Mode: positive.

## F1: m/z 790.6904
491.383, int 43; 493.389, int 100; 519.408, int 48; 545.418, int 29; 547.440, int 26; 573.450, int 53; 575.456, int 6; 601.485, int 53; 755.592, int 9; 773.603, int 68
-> Ion formula probably C49H92NO6+. This scan alone may not settle the call. Much of the strong signal is not assigned to this ion. tR 1559 s.

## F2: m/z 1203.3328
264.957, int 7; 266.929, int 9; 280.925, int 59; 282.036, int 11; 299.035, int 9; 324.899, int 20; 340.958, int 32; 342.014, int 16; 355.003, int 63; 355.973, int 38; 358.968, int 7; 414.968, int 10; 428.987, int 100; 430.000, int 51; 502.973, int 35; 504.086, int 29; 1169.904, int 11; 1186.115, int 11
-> Likely siloxane background ion. This scan alone may not settle the call. tR 1544 s.

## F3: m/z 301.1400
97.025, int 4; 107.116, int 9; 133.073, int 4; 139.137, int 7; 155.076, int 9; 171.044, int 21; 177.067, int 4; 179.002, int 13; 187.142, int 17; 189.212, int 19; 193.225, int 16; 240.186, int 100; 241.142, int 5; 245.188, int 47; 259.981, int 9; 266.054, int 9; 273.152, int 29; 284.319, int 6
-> Ion formula probably C16H22NaO4+. This scan alone may not settle the call. tR 1559 s.

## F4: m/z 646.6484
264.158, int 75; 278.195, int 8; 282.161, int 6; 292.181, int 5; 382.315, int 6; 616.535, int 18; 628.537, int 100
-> Ion formula C43H84NO2+; adduct and structure open. This scan alone may not settle the call. Much of the strong signal is not assigned to this ion. tR 1538 s.

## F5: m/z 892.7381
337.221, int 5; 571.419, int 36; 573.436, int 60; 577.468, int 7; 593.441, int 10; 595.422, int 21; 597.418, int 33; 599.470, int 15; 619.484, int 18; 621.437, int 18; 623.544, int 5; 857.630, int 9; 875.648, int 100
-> Ion formula probably C57H98NO6+. tR 1566 s.

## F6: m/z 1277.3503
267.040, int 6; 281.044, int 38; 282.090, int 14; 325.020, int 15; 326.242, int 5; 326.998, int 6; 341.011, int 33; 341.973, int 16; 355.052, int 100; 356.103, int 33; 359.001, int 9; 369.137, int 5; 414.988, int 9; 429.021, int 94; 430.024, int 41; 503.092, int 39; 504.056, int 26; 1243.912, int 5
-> Likely siloxane background ion. This scan alone may not settle the call. tR 1561 s.

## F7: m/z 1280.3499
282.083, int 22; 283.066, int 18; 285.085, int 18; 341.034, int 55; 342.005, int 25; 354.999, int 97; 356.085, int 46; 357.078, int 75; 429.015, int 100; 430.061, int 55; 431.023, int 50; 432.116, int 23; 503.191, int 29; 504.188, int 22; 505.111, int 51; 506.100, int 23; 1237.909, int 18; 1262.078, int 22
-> Likely siloxane background ion. This scan alone may not settle the call. tR 1570 s.

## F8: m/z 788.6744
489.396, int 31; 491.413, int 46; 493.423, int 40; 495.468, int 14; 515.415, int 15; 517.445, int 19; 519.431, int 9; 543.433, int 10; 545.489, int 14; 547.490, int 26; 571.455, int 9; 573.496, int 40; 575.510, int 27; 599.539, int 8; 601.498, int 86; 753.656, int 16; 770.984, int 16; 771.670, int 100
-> Ion formula probably C49H90NO6+. tR 1542 s.

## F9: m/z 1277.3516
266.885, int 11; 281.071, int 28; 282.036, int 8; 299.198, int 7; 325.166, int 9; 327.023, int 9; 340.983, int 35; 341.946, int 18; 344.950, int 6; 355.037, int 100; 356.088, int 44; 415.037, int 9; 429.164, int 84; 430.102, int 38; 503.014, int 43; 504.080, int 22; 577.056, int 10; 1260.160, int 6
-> Likely siloxane background ion. This scan alone may not settle the call. tR 1570 s.

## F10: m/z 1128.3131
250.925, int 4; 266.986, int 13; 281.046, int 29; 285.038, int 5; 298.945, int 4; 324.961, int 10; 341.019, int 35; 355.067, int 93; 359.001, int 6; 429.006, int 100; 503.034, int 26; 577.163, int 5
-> Likely siloxane background ion. This scan alone may not settle the call. tR 1530 s.

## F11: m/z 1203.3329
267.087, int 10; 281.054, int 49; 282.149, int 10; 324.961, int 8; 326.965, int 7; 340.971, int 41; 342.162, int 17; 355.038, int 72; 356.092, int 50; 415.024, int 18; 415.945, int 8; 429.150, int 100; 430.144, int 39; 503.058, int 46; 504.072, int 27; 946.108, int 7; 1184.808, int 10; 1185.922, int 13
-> Likely siloxane background ion. This scan alone may not settle the call. tR 1553 s.

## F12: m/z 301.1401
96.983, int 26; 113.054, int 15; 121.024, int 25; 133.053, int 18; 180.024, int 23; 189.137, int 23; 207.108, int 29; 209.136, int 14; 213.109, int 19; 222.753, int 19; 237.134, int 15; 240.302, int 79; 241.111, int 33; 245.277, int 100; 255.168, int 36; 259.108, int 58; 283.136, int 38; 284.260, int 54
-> Ion formula probably C16H22NaO4+. This scan alone may not settle the call. tR 1550 s.

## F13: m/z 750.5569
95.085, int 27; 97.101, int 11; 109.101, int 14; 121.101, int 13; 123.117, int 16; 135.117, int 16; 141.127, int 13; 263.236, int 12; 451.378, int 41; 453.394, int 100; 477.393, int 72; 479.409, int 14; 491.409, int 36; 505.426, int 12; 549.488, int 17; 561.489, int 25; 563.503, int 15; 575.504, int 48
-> Low-mass fragments fit 141.127 C9H17O+, 135.117 C10H15+, 123.117 C9H15+, 121.101 C9H13+, 109.101 C8H13+, 97.101 C7H13+, 95.085 C7H11+. tR 1542 s.

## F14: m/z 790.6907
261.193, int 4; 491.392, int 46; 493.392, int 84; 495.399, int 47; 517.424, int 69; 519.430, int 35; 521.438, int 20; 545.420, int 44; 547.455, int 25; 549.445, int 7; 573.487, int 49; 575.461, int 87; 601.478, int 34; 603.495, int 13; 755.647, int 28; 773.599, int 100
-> Ion formula probably C49H92NO6+. tR 1568 s.

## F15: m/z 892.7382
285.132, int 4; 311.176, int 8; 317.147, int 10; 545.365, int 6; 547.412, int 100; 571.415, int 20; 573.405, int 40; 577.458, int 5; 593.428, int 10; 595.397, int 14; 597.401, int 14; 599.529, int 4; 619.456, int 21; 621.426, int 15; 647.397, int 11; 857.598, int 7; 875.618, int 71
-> Ion formula probably C57H98NO6+. This scan alone may not settle the call. tR 1575 s.

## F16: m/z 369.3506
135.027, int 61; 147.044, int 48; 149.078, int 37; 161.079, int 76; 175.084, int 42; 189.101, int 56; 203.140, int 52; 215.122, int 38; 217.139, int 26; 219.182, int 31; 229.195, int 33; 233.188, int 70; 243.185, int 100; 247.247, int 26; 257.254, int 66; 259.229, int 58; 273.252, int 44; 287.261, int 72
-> Ion formula C27H45+; adduct and structure open. This scan alone may not settle the call. Much of the strong signal is not assigned to this ion. tR 1538 s.

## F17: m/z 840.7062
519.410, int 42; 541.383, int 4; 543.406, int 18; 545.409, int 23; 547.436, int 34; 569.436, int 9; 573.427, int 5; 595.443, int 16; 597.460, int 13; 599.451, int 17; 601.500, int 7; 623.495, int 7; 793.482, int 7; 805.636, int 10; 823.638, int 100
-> Ion formula probably C53H94NO6+. Much of the strong signal is not assigned to this ion. tR 1552 s.

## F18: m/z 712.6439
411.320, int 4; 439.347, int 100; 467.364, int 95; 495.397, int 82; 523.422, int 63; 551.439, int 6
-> Ion formula probably C43H86NO6+. This scan alone may not settle the call. Much of the strong signal is not assigned to this ion. tR 1551 s.

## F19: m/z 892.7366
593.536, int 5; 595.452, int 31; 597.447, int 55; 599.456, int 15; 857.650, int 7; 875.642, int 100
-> Ion formula probably C57H98NO6+. Much of the strong signal is not assigned to this ion. tR 1556 s.

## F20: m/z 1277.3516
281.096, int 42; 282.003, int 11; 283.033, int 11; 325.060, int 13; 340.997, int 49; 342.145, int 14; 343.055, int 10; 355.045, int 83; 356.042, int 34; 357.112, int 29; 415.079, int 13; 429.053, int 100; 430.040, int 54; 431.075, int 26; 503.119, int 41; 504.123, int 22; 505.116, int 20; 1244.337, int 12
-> Likely siloxane background ion. This scan alone may not settle the call. tR 1570 s.

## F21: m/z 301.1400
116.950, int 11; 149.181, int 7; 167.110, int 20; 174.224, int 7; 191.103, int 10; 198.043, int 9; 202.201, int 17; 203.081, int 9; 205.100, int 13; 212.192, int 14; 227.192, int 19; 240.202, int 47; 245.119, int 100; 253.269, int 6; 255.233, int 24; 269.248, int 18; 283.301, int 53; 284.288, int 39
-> Ion formula probably C16H22NaO4+. This scan alone may not settle the call. tR 1537 s.

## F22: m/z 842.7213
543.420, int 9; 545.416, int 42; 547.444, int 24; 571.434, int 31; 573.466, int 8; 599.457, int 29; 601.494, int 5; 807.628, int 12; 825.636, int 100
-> Ion formula probably C53H96NO6+. Much of the strong signal is not assigned to this ion. tR 1568 s.

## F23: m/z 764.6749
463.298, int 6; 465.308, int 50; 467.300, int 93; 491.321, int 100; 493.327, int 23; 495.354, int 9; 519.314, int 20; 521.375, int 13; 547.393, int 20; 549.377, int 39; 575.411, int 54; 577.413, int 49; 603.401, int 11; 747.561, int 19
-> Ion formula probably C47H90NO6+. This scan alone may not settle the call. Much of the strong signal is not assigned to this ion. tR 1565 s.

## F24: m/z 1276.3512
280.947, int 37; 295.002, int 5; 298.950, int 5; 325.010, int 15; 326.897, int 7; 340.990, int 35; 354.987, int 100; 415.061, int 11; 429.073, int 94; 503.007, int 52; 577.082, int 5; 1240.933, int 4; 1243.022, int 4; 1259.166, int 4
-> Likely siloxane background ion. This scan alone may not settle the call. tR 1570 s.

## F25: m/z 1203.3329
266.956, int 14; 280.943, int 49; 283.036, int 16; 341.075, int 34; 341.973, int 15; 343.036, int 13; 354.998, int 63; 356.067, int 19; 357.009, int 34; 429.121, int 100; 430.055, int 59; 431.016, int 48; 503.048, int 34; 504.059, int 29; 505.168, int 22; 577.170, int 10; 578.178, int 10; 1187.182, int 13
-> Likely siloxane background ion. This scan alone may not settle the call. tR 1553 s.

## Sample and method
Instrument: LTQ Velos ETD
Study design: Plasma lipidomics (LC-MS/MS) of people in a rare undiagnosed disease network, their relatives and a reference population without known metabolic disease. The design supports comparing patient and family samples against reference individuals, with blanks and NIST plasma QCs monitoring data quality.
Run type: pooled QC
Method: LC-MS/MS lipidomics positive mode
Study: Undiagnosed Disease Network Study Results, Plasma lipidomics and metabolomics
